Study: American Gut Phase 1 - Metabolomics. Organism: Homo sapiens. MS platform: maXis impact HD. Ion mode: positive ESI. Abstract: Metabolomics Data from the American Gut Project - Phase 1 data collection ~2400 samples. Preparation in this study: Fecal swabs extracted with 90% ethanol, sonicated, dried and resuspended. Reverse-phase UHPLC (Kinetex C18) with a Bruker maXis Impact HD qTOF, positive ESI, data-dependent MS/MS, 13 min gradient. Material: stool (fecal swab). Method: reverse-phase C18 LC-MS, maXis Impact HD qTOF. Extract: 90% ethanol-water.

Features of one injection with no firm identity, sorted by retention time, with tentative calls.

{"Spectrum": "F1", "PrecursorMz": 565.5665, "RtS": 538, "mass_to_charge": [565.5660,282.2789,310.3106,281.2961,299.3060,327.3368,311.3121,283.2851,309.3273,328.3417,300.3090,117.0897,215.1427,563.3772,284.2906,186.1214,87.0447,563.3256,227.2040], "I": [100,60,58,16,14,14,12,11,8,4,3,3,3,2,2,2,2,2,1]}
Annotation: Likely N-[2-(hexadecanoylamino)ethyl]octadecanamide, CCCCCCCCCCCCCCCCCC(=O)NCCNC(=O)CCCCCCCCCCCCCCC or a close isomer (C36H72N2O2, [M+H]+). (p = 0.72).
Structure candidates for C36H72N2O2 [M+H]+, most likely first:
N-[2-(hexadecanoylamino)ethyl]octadecanamide, CCCCCCCCCCCCCCCCCC(=O)NCCNC(=O)CCCCCCCCCCCCCCC (0.72)
something else (0.28)
Annotated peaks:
281.2961 C18H37N2+
282.2789 C18H36NO+
299.3060 C18H39N2O+
309.3273 C20H41N2+
310.3106 C20H40NO+
327.3368 C20H43N2O+
565.5660 C36H73N2O2+ precursor

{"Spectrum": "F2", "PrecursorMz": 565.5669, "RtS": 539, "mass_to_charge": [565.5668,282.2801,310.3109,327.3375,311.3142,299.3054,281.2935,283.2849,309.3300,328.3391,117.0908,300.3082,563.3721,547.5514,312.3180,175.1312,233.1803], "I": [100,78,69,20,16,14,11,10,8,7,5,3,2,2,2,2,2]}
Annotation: Likely N-[2-(hexadecanoylamino)ethyl]octadecanamide, CCCCCCCCCCCCCCCCCC(=O)NCCNC(=O)CCCCCCCCCCCCCCC or a close isomer (C36H72N2O2, [M+H]+). (p = 0.73).
Structure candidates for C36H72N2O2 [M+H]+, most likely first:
N-[2-(hexadecanoylamino)ethyl]octadecanamide, CCCCCCCCCCCCCCCCCC(=O)NCCNC(=O)CCCCCCCCCCCCCCC (0.73)
something else (0.27)
Annotated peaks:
117.0908 C6H13O2+
281.2935 C18H37N2+
282.2801 C18H36NO+
299.3054 C18H39N2O+
310.3109 C20H40NO+
327.3375 C20H43N2O+
565.5668 C36H73N2O2+ precursor

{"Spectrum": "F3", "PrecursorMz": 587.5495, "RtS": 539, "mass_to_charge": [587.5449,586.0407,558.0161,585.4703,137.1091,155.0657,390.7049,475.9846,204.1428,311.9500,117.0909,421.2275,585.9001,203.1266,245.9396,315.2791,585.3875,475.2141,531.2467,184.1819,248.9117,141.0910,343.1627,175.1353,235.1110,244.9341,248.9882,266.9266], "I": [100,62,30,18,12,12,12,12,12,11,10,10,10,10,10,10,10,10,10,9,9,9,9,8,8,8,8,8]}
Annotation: Best ion formula, uncertain: C36H72N2NaO2+. This ion alone may not settle the call. Some main peaks are unassigned, so the spectrum may be mixed.

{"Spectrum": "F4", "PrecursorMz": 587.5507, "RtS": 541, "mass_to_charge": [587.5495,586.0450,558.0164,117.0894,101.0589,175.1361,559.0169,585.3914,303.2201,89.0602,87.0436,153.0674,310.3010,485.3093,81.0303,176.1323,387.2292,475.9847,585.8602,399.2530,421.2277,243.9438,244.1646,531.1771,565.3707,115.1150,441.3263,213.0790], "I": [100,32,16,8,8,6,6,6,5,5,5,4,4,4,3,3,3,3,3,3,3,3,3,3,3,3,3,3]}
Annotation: Best ion formula, uncertain: C36H72N2NaO2+. This ion alone may not settle the call.

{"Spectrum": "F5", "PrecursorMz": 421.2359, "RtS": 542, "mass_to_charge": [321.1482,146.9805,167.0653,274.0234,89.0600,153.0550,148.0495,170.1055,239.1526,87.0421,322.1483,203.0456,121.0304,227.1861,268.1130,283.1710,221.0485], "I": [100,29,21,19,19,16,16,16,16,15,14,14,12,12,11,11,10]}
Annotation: Small ions: 153.0550 C8H9O3+, 89.0600 C4H9O2+.

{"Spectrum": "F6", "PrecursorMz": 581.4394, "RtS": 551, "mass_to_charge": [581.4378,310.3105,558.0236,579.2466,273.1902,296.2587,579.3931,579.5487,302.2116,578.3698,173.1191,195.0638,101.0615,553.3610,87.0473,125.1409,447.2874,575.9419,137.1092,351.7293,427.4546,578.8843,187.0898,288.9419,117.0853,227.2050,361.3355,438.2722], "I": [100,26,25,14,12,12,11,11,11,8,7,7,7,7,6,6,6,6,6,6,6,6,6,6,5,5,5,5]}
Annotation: Best ion formula, uncertain: C32H62NaO7+. This ion alone may not settle the call. Some main peaks are unassigned, so the spectrum may be mixed.

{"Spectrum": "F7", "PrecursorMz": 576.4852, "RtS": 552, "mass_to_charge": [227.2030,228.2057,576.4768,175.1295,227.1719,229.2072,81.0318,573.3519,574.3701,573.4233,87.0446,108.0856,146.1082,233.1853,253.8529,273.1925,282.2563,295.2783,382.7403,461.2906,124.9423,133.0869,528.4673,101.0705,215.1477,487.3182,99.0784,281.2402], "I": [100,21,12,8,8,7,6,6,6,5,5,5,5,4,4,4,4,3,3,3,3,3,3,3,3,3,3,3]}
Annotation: Best ion formula, uncertain: C32H66NO7+. This ion alone may not settle the call. Some main peaks are unassigned, so the spectrum may be mixed.

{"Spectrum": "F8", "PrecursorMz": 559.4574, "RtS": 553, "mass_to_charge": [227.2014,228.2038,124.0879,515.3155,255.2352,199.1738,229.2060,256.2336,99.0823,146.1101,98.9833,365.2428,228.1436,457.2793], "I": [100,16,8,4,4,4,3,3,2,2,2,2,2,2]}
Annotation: Ion C32H63O7+, likely [M+H]+ of C32H62O7; structure open. A better scan would help confirm this. (p = 0.84).
Structure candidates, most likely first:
CCCCCCCCCCCC(=O)OCCOCCOCCOCCOC(=O)CCCCCCCCCCC as [M+H]+ (0.45)
CCCCCCCCCCCC(=O)OCCOCCOCCOCCOCCOCCOCCCCCCCC as [M+H-H2O]+ (0.07)
something else (0.48)
Annotated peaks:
227.2014 C14H27O2+

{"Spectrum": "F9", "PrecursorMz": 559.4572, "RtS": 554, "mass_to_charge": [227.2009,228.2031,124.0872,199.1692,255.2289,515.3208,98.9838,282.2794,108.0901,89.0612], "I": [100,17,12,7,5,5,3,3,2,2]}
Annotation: Ion C32H63O7+, likely [M+H]+ of C32H62O7; structure open. A better scan would help confirm this. (p = 0.84).
Structure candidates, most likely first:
CCCCCCCCCCCC(=O)OCCOCCOCCOCCOC(=O)CCCCCCCCCCC as [M+H]+ (0.45)
CCCCCCCCCCCC(=O)OCCOCCOCCOCCOCCOCCOCCCCCCCC as [M+H-H2O]+ (0.07)
something else (0.48)
Annotated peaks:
199.1692 C12H23O2+
227.2009 C14H27O2+

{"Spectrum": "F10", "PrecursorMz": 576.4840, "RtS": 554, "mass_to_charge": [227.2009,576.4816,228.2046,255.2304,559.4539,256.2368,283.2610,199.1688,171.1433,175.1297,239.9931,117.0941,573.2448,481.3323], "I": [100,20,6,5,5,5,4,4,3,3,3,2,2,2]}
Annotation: Best ion formula, uncertain: C32H66NO7+. This ion alone may not settle the call. (p = 0.82).
Annotated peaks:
227.2009 C14H27O2+
255.2304 C16H31O2+
283.2610 C18H35O2+
559.4539 C32H63O7+ (NH3 lost)
576.4816 C32H66NO7+ precursor

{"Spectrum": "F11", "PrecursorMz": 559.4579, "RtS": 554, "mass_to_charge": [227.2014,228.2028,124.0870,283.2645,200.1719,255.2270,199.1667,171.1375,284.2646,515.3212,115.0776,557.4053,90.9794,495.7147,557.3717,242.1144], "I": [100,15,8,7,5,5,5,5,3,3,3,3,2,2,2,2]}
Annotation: Ion C32H63O7+, likely [M+H]+ of C32H62O7; structure open. A better scan would help confirm this. (p = 0.84).
Structure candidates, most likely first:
CCCCCCCCCCCC(=O)OCCOCCOCCOCCOC(=O)CCCCCCCCCCC as [M+H]+ (0.45)
CCCCCCCCCCCC(=O)OCCOCCOCCOCCOCCOCCOCCCCCCCC as [M+H-H2O]+ (0.07)
something else (0.48)
Annotated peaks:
171.1375 C10H19O2+
227.2014 C14H27O2+

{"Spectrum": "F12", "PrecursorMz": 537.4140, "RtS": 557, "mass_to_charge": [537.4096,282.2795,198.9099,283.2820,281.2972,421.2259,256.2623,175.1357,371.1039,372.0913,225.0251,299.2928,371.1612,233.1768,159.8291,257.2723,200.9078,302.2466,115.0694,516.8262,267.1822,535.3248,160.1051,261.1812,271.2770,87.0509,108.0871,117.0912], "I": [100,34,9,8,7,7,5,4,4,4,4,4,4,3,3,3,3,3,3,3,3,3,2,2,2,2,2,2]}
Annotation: Best ion formula, uncertain: C30H58NaO6+. This ion alone may not settle the call.

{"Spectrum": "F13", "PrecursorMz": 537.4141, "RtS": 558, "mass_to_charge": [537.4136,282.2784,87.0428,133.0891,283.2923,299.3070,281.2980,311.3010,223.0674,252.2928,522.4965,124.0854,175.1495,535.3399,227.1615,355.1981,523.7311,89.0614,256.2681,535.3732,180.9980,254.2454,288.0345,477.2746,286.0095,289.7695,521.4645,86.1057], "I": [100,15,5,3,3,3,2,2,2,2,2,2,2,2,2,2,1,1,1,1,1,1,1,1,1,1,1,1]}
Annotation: Best ion formula, uncertain: C30H58NaO6+. This ion alone may not settle the call.

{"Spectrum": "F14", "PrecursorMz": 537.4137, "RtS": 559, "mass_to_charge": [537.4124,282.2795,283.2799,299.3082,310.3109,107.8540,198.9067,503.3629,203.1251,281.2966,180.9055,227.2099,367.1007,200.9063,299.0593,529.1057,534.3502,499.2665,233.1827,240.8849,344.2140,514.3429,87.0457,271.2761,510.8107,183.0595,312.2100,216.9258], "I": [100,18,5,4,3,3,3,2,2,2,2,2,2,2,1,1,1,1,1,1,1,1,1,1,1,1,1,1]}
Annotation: Best ion formula, uncertain: C30H58NaO6+. This ion alone may not settle the call.

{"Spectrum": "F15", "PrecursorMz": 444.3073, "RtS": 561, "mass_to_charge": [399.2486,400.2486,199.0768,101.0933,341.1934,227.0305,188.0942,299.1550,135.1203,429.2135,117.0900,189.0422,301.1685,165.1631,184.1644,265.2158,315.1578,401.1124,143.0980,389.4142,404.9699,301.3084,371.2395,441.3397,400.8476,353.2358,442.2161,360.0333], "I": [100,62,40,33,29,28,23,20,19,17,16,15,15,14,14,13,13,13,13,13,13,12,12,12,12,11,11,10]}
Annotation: Neutral losses: C2H7N to 399.2486. Small ions: 165.1631 C12H21+.

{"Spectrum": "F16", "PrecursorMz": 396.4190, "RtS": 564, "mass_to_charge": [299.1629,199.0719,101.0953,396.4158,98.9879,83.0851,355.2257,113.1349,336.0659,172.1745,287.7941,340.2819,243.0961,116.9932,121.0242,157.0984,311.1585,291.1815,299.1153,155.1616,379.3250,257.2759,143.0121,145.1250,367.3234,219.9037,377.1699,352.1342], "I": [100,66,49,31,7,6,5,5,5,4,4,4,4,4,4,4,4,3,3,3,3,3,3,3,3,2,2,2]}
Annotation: Best ion formula, uncertain: C26H54NO+. A better scan would help confirm this. Some main peaks are unassigned, so the spectrum may be mixed.

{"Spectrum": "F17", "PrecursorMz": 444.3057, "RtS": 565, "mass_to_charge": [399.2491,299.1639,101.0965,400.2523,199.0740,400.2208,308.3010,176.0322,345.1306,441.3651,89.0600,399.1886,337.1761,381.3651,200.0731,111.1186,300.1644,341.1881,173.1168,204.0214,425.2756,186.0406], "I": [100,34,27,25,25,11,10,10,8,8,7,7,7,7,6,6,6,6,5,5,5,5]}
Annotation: Neutral losses: C2H7N to 399.2491. Small ions: 101.0965 C6H13O+, 89.0600 C4H9O2+.

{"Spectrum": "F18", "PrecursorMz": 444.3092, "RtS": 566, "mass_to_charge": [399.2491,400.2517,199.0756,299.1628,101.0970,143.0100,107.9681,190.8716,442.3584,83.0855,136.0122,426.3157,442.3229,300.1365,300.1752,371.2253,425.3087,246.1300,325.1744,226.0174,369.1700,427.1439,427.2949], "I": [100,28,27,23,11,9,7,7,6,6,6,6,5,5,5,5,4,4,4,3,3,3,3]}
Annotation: Neutral losses: C2H7N to 399.2491. Small ions: 83.0855 C6H11+.

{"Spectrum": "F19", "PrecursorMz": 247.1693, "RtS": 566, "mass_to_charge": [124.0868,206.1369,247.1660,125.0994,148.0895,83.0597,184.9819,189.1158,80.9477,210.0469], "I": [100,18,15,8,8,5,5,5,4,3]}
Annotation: Best ion formula, uncertain: C16H23O2+. A better scan would help confirm this.
